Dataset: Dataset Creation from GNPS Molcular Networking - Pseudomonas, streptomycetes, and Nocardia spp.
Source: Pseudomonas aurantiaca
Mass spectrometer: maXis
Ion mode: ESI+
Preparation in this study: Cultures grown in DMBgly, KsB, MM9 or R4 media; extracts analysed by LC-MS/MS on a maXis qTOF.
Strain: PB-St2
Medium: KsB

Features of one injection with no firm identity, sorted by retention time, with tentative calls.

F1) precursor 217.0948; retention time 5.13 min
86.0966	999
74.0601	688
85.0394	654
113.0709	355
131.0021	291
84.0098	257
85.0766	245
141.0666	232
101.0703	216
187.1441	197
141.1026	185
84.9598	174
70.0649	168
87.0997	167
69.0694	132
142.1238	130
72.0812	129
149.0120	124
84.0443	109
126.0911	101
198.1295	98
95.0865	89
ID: Tentatively O=C1C2CCCN2C(=O)C2CCCN12 or a related isomer (C10H14N2O2, [M+Na]+). This ion alone may not settle the call.
Peak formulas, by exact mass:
- 69.0694: C5H9+ loss of C5H5N2NaO2
- 70.0649: C4H8N+ loss of C6H6NNaO2
- 72.0812: C4H10N+ loss of C6H4NNaO2
- 74.0601: C3H8NO+ loss of C7H6NNaO
- 84.0443: C4H6NO+ loss of C6H8NNaO
- 85.0394: C3H5N2O+ loss of C7H9NaO
- 85.0766: C4H9N2+ loss of C6H5NaO2
- 86.0966: C5H12N+ loss of C5H2NNaO2
- 95.0865: C7H11+ loss of C3H3N2NaO2
- 101.0703: C4H9N2O+ loss of C6H5NaO
- 113.0709: C5H9N2O+ loss of C5H5NaO
- 126.0911: C7H12NO+ loss of C3H2NNaO
- 141.0666: C6H9N2O2+ loss of C4H5Na
- 141.1026: C7H13N2O+ loss of C3HNaO

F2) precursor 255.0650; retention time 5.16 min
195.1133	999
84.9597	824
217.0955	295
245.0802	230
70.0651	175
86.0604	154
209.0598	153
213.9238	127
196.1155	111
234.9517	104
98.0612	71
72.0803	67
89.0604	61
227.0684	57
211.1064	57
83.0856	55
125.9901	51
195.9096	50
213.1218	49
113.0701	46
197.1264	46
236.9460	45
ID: Mass differences fit CH2O2 to 209.0598. Low-mass fragments fit 89.0604 C4H9O2+, 86.0604 C4H8NO+, 83.0856 C6H11+, 72.0803 C4H10N+, 70.0651 C4H8N+. Often a marker: 70.0651 (proline immonium); isomers are possible. Formula: undetermined. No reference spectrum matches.

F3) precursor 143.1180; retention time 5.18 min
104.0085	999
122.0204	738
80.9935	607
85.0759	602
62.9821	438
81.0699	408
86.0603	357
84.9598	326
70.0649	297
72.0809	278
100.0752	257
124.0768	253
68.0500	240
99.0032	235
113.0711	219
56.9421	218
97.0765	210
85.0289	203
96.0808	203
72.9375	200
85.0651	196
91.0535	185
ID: Tentative composition C7H15N2O+. Much of the strong signal is not assigned to this ion.

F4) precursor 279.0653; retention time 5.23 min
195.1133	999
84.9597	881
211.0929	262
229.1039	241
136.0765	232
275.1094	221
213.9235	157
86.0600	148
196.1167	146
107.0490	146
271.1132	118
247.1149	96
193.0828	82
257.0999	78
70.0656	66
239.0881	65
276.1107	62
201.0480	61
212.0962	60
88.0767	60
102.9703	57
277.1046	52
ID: Low-mass fragments fit 136.0765 C8H10NO+, 86.0600 C4H8NO+, 70.0656 C4H8N+. Often a marker: 136.0765 (tyrosine immonium); isomers are possible. Formula: undetermined. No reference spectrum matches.

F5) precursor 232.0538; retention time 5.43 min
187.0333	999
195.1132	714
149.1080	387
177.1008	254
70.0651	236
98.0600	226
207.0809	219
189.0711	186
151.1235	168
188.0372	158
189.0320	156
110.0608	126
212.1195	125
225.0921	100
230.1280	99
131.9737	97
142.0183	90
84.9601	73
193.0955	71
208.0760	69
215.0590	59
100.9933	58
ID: Mass differences fit CH3NO to 187.0333. Formula: undetermined. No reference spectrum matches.

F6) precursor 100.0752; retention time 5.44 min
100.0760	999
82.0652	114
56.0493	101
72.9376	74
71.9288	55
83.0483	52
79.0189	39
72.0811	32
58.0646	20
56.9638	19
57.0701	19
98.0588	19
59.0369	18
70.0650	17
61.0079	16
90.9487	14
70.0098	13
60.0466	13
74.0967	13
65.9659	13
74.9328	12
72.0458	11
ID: The ion is C5H10NO+.

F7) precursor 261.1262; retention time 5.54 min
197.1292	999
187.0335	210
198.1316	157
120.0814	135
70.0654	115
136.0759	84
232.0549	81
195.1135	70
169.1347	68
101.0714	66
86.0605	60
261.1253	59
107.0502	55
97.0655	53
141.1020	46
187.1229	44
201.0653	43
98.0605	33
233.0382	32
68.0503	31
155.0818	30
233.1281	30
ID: Tentative composition C11H21N2O3S+. The call may need more than this one scan.
Peak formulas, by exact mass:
- 70.0654: C4H8N+ loss of C7H13NO3S
- 86.0605: C4H8NO+ loss of C7H13NO2S
- 97.0655: C6H9O+ loss of C5H12N2O2S
- 101.0714: C4H9N2O+ loss of C7H12O2S
- 107.0502: C7H7O+ loss of C4H14N2O2S
- 120.0814: C8H10N+ loss of C3H11NO3S
- 136.0759: C8H10NO+ loss of C3H11NO2S
- 141.1020: C7H13N2O+ loss of C4H8O2S
- 169.1347: C9H17N2O+ loss of C2H4O2S
- 195.1135: C10H15N2O2+ loss of CH6OS
- 197.1292: C10H17N2O2+ loss of CH4OS
- 261.1253: C11H21N2O3S+ (precursor)

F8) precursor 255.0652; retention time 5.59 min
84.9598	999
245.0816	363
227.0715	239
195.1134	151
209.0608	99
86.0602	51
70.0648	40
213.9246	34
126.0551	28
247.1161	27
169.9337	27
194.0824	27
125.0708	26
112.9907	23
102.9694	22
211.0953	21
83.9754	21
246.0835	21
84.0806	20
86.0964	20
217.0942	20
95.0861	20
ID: Mass differences fit CO to 227.0715. Low-mass fragments fit 86.0602 C4H8NO+. Formula: undetermined. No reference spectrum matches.

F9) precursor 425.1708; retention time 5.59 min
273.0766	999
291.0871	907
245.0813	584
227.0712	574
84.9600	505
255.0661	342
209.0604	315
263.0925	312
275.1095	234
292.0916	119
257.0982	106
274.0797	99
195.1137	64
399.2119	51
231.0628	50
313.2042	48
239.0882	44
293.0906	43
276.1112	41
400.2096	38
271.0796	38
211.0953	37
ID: Formula: undetermined. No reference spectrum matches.

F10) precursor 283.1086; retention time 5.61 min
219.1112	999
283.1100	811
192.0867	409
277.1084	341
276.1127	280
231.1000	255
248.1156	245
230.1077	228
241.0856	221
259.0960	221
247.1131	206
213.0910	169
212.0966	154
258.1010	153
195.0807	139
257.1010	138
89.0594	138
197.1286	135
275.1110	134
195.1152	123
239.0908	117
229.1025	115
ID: Low-mass fragments fit 89.0594 C4H9O2+. Formula: undetermined. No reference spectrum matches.

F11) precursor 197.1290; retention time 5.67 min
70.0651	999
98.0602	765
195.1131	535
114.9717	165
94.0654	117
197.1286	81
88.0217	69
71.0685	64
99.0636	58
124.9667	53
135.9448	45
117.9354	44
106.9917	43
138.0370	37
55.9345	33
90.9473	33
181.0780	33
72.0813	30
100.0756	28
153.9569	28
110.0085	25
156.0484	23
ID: Tentative composition C10H17N2O2+.
Peak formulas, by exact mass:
- 70.0651: C4H8N+ loss of C6H9NO2
- 94.0654: C6H8N+ loss of C4H9NO2
- 98.0602: C5H8NO+ loss of C5H9NO
- 197.1286: C10H17N2O2+ (precursor)

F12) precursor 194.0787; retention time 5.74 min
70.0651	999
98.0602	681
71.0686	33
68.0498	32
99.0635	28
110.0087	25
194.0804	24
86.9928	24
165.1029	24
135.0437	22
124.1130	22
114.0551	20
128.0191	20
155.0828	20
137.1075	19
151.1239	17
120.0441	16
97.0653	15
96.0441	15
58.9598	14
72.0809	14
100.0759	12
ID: Low-mass fragments fit 98.0602 C5H8NO+, 70.0651 C4H8N+. Often a marker: 70.0651 (proline immonium); isomers are possible. Formula: undetermined. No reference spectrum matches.

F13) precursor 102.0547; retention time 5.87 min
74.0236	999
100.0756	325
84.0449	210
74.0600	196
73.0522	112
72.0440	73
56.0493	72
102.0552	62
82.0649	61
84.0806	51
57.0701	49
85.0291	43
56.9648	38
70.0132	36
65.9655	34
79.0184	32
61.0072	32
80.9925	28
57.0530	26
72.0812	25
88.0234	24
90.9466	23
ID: C4H8NO2+; most likely C4H7NO2 as [M+H]+. No structure assigned.
Peak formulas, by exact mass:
- 56.0493: C3H6N+ loss of CH2O2
- 72.0440: C3H6NO+ loss of CH2O
- 74.0236: C2H4NO2+ loss of C2H4
- 74.0600: C3H8NO+ loss of CO
- 84.0449: C4H6NO+ loss of H2O
- 85.0291: C4H5O2+ loss of NH3
- 102.0552: C4H8NO2+ (precursor)

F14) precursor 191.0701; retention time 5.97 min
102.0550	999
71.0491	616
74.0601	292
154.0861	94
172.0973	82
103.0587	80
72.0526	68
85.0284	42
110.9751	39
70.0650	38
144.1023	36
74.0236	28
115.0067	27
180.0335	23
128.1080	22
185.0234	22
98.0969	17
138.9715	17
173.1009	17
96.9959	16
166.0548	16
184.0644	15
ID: Low-mass fragments fit 74.0601 C3H8NO+, 71.0491 C4H7O+. Formula: undetermined. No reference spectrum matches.

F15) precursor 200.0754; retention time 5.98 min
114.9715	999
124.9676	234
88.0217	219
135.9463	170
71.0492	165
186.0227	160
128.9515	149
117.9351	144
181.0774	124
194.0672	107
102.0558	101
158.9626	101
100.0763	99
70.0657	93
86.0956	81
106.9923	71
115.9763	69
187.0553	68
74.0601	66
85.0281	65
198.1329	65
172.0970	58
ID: Low-mass fragments fit 100.0763 C5H10NO+, 85.0281 C4H5O2+, 74.0601 C3H8NO+, 71.0492 C4H7O+, 70.0657 C4H8N+. Formula: undetermined. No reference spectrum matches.
